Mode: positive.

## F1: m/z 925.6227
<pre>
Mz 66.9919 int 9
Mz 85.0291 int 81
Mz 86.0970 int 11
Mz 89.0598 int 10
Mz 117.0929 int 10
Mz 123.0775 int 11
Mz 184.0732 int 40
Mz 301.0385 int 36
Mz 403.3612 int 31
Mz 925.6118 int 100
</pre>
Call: By mass alone: 89.0598 C4H9O2+, 86.0970 C5H12N+, 85.0291 C4H5O2+.

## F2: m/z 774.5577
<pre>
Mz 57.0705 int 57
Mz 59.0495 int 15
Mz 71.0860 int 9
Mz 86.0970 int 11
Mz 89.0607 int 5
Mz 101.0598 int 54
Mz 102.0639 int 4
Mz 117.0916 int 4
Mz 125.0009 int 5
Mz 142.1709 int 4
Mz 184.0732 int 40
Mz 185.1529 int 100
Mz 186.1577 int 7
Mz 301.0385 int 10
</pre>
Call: By mass alone: 101.0598 C5H9O2+, 86.0970 C5H12N+, 71.0860 C5H11+, 59.0495 C3H7O+, 57.0705 C4H9+.

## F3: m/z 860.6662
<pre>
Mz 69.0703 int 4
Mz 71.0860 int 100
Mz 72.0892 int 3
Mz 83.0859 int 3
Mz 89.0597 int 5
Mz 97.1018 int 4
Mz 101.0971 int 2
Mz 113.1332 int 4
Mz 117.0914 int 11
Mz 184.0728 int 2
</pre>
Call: Ion formula probably C44H94NO14+. The call may need more than this one scan.
Peak formulas, by exact mass: 69.0703 = C5H9+; 71.0860 = C5H11+; 89.0597 = C4H9O2+; 97.1018 = C7H13+; 117.0914 = C6H13O2+

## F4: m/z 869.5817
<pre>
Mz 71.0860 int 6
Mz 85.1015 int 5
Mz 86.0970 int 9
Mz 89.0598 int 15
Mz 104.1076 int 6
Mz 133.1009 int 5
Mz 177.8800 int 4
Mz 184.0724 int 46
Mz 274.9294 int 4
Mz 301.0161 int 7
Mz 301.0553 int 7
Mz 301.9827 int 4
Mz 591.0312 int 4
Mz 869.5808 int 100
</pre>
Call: By mass alone: 133.1009 C10H13+, 104.1076 C5H14NO+, 89.0598 C4H9O2+, 86.0970 C5H12N+, 85.1015 C6H13+, 71.0860 C5H11+.

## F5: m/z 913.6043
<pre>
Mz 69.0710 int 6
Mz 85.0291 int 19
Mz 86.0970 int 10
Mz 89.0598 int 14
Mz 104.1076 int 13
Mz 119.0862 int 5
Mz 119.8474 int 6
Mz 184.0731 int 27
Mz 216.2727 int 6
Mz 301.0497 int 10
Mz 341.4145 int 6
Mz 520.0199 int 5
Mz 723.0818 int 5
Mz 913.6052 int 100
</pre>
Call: By mass alone: 119.0862 C9H11+, 104.1076 C5H14NO+, 89.0598 C4H9O2+, 86.0970 C5H12N+, 85.0291 C4H5O2+.

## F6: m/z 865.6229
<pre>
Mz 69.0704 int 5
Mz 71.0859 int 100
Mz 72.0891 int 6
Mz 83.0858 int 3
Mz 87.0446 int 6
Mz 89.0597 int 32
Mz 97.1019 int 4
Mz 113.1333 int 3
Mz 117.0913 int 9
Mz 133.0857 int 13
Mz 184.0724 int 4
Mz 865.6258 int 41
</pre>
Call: By mass alone: 117.0913 C6H13O2+, 89.0597 C4H9O2+, 87.0446 C4H7O2+, 71.0859 C5H11+, 69.0704 C5H9+.

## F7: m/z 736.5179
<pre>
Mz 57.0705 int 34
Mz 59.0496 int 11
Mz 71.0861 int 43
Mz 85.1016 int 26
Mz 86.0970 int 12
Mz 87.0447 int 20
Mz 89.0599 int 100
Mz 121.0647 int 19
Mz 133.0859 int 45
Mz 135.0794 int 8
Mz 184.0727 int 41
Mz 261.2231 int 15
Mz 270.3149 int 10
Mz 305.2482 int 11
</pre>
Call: By mass alone: 133.0859 C6H13O3+, 89.0599 C4H9O2+, 87.0447 C4H7O2+, 86.0970 C5H12N+, 85.1016 C6H13+, 71.0861 C5H11+, 59.0496 C3H7O+, 57.0705 C4H9+.

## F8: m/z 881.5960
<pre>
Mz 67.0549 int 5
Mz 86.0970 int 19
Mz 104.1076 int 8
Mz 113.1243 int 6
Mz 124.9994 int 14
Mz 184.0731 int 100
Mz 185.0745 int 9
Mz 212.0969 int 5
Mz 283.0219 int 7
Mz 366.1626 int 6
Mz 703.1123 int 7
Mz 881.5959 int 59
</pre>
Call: By mass alone: 104.1076 C5H14NO+, 86.0970 C5H12N+, 67.0549 C5H7+.

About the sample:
Study organism: Rattus norvegicus
Instrument: Thermo Q Exactive HF-X Orbitrap
Sample metadata: method: positive ion mode, reversed phase HSS T3; material: Rat H9C2 cell line; chromatography: Reversed phase; ACQUITY UPLC HSS T3 (100 x 2.1mm,1.8um)
Data set: The metabolic effects of succinylation and desuccinylation of HADHB at lysine 292
Accession: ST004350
